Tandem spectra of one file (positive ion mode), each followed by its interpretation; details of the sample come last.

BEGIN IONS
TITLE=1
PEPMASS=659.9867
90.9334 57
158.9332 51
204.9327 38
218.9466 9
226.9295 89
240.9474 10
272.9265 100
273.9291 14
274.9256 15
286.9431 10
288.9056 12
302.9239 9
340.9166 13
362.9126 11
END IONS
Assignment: Reads as inorganic or metal-containing ion. It comes off at 0.2 min.

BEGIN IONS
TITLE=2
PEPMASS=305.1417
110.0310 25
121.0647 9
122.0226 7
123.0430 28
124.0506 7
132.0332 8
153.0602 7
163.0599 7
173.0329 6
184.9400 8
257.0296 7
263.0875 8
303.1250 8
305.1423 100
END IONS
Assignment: Low-mass fragments fit 163.0599 C6H11O5+, 124.0506 C5H6N3O+, 121.0647 C8H9O+. Possible markers: 163.0599 (hexose oxonium). It comes off at 1.5 min.

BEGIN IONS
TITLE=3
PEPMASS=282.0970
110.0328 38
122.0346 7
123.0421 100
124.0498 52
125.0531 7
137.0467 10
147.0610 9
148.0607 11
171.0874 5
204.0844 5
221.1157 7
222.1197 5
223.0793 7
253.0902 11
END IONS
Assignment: Low-mass fragments fit 171.0874 C6H11N4O2+, 148.0607 C5H10NO4+, 122.0346 C5H4N3O+. It comes off at 1.8 min.

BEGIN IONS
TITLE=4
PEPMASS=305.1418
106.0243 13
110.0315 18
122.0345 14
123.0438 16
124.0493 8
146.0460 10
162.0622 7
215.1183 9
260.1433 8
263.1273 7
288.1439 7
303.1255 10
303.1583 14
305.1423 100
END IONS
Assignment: Low-mass fragments fit 122.0345 C5H4N3O+. It comes off at 2.2 min.

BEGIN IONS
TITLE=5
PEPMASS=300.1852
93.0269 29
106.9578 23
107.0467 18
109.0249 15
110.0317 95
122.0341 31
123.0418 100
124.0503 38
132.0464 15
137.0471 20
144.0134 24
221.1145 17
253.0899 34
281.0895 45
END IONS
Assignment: Low-mass fragments fit 124.0503 C5H6N3O+. It comes off at 2.2 min.

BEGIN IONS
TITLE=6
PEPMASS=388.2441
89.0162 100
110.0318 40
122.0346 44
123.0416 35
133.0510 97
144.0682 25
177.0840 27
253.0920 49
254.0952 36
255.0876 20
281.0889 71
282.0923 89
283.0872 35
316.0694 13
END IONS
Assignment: Low-mass fragments fit 133.0510 C6H5N4+, 122.0346 C5H4N3O+. It comes off at 2.3 min.

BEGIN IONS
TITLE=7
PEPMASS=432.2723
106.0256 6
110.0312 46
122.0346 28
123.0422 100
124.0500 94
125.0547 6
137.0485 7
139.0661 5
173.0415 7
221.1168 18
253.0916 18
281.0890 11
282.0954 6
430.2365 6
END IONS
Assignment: Low-mass fragments fit 124.0500 C5H6N3O+, 122.0346 C5H4N3O+. It comes off at 2.4 min.

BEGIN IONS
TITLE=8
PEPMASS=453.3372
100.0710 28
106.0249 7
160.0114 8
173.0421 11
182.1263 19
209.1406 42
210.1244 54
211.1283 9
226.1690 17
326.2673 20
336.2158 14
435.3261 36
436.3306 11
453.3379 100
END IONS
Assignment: Ion formula probably C30H45O3+. A better scan would help confirm this. It comes off at 2.5 min.

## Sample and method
Species: Pseudo-nitzschia multistriata
Mass spectrometer: impact HD
Extract: methanol; C18 solid phase extraction
Material: culture supernatant (exometabolome)
Study: Pseudo-nitzschia multistriata
